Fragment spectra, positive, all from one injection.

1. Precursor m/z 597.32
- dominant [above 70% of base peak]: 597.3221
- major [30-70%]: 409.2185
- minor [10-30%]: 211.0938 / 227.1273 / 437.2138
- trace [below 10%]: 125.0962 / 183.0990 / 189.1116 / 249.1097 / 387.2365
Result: Small ions: 125.0962 C8H13O+. Retention time: 281 s.

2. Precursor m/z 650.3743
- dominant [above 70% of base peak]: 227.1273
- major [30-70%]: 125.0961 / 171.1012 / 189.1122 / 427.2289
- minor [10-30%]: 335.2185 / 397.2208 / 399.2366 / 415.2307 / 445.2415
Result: Small ions: 171.1012 C9H15O3+, 125.0961 C8H13O+. Retention time: 278 s.

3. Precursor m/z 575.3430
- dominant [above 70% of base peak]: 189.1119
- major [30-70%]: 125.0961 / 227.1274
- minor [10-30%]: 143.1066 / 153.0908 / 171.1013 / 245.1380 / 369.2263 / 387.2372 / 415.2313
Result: Small ions: 171.1013 C9H15O3+, 143.1066 C8H15O2+, 125.0961 C8H13O+. Retention time: 281 s.

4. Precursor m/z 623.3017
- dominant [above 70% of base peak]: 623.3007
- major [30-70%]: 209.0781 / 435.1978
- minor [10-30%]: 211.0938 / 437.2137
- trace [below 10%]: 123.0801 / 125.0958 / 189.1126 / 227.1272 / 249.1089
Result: Not annotated. Retention time: 280 s.

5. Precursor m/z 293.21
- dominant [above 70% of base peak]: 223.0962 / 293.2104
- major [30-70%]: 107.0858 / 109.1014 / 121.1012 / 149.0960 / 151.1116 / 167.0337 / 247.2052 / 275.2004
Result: Small ions: 151.1116 C10H15O+, 149.0960 C10H13O+, 121.1012 C9H13+, 109.1014 C8H13+, 107.0858 C8H11+. Retention time: 277 s.

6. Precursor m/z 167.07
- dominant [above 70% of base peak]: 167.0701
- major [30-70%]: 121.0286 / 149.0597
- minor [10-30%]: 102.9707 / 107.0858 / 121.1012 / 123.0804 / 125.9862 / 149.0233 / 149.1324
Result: Small ions: 123.0804 C8H11O+, 107.0858 C8H11+. Retention time: 278 s.

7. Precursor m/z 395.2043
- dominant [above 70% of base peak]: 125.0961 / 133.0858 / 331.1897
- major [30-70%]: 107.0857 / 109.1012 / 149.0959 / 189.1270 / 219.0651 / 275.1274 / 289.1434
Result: Small ions: 149.0959 C10H13O+, 133.0858 C6H13O3+, 125.0961 C8H13O+, 109.1012 C8H13+, 107.0857 C8H11+. Retention time: 277 s.

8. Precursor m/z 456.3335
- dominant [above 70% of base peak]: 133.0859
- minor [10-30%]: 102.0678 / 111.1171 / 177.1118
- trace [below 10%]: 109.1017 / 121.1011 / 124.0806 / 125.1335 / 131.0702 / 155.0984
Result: Small ions: 133.0859 C6H13O3+, 121.1011 C9H13+, 111.1171 C8H15+. Retention time: 280 s.

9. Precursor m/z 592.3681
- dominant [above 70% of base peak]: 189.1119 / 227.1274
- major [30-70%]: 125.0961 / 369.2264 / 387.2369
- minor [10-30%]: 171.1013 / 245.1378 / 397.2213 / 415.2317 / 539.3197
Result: Small ions: 171.1013 C9H15O3+, 125.0961 C8H13O+. Retention time: 281 s.

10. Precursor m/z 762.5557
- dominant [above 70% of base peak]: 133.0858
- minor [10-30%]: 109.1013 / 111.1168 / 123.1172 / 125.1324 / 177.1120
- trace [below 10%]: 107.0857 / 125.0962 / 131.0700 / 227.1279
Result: Small ions: 133.0858 C6H13O3+, 125.1324 C9H17+, 123.1172 C9H15+, 111.1168 C8H15+, 109.1013 C8H13+. Retention time: 279 s.

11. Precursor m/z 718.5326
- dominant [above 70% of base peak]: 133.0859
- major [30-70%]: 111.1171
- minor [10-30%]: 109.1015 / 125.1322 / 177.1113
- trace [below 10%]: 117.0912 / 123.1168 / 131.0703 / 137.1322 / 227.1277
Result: Small ions: 133.0859 C6H13O3+, 125.1322 C9H17+, 123.1168 C9H15+, 111.1171 C8H15+, 109.1015 C8H13+. Retention time: 281 s.

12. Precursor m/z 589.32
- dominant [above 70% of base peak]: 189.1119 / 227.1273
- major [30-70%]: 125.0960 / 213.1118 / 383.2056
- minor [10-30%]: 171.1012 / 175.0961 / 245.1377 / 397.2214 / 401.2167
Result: Small ions: 171.1012 C9H15O3+, 125.0960 C8H13O+. Retention time: 277 s.

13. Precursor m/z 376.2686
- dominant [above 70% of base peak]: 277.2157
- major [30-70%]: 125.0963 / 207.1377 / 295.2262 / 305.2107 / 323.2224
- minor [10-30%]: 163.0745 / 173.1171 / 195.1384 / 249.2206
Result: Small ions: 173.1171 C9H17O3+, 125.0963 C8H13O+. Retention time: 278 s.

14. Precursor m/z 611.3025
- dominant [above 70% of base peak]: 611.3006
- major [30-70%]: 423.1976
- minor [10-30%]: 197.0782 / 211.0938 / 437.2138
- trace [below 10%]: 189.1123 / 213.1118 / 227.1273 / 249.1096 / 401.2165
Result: Not annotated. Retention time: 277 s.

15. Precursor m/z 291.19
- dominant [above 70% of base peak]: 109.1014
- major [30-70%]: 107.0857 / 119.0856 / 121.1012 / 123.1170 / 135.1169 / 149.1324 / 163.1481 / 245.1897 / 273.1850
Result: Small ions: 163.1481 C12H19+, 149.1324 C11H17+, 135.1169 C10H15+, 123.1170 C9H15+, 121.1012 C9H13+, 119.0856 C9H11+, 109.1014 C8H13+, 107.0857 C8H11+. Retention time: 282 s.

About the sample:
Organisms in the study include: Homo sapiens, Felis catus
Instrument: qExactive
This injection: method: C18 reversed phase, positive mode, QExactive, data-dependent MS/MS; extract: 70% methanol swab extract
Title: Fermentation Festival Samples GNPS
